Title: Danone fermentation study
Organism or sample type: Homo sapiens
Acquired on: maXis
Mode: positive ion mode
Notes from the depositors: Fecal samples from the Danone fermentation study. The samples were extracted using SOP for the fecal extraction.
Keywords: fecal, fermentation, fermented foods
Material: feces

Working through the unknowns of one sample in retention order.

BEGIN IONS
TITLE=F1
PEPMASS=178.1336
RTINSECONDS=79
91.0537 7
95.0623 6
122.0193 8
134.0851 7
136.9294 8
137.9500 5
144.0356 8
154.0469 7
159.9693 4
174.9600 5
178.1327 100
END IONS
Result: Best ion formula, uncertain: C10H16N3+.

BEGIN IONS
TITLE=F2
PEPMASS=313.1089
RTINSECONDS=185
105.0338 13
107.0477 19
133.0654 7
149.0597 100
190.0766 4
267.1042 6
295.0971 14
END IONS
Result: Best ion formula, uncertain: C18H17O5+. A better scan would help confirm this.
Peak assignments: 105.0338: C7H5O+; 133.0654: C9H9O+; 149.0597: C9H9O2+; 295.0971: C18H15O4+

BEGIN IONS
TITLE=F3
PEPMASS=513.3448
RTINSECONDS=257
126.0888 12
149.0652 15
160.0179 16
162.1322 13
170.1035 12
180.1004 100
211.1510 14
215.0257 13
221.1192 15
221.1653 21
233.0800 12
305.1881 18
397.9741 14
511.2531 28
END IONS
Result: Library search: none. No formula scored well. By mass alone: 170.1035 C6H12N5O+.

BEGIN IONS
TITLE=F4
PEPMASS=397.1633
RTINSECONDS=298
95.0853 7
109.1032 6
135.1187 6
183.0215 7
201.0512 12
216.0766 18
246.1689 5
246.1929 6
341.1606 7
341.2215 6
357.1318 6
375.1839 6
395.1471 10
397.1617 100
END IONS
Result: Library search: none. No formula scored well. By mass alone: 95.0853 C7H11+.

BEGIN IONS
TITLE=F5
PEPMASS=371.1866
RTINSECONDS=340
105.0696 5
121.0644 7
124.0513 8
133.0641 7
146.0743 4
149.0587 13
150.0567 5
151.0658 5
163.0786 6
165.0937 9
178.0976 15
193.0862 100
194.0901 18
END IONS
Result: Best ion formula, uncertain: C22H27O5+.
Peak assignments: 105.0696: C8H9+; 121.0644: C8H9O+; 133.0641: C9H9O+; 193.0862: C11H13O3+

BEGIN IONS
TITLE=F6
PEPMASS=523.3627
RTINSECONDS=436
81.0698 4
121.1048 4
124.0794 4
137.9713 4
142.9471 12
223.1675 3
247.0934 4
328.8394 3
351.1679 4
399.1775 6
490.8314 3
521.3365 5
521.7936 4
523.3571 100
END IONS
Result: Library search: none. No formula scored well. By mass alone: 81.0698 C6H9+.

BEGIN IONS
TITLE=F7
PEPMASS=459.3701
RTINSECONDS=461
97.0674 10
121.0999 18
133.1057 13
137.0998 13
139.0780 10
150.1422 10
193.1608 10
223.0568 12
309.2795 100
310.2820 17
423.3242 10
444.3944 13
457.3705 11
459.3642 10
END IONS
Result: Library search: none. No formula scored well.

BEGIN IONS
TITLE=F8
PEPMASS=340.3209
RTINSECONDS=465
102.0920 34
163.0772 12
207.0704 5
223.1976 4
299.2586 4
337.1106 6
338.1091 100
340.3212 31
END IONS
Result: Composition C21H42NO2+; not identified further. A better scan would help confirm this. Some main peaks are unassigned, so the spectrum may be mixed.

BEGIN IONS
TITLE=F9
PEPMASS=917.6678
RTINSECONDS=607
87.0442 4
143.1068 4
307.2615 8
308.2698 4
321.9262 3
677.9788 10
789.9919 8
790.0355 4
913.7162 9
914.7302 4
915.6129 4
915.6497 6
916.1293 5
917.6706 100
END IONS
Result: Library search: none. No formula scored well. By mass alone: 143.1068 C8H15O2+, 87.0442 C4H7O2+.

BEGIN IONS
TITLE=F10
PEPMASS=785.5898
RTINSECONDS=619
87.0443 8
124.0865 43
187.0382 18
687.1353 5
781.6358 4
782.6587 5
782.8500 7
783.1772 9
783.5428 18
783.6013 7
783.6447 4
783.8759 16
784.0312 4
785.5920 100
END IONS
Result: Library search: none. No formula scored well. By mass alone: 124.0865 C6H10N3+, 87.0443 C4H7O2+.

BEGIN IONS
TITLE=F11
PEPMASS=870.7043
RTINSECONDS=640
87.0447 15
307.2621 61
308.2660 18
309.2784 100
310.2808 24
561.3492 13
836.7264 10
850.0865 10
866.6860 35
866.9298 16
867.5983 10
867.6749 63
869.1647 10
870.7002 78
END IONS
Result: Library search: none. No formula scored well. By mass alone: 87.0447 C4H7O2+.

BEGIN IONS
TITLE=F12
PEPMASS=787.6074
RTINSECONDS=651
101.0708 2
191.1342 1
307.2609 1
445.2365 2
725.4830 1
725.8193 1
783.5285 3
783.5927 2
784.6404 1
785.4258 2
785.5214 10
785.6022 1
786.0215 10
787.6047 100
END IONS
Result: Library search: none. No formula scored well. By mass alone: 101.0708 C4H9N2O+.

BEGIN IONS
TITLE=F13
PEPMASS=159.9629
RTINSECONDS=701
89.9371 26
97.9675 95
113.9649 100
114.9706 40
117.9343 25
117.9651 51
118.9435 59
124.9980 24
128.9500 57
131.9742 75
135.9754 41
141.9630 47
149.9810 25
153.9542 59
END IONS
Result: Likely inorganic or metal-containing ion.
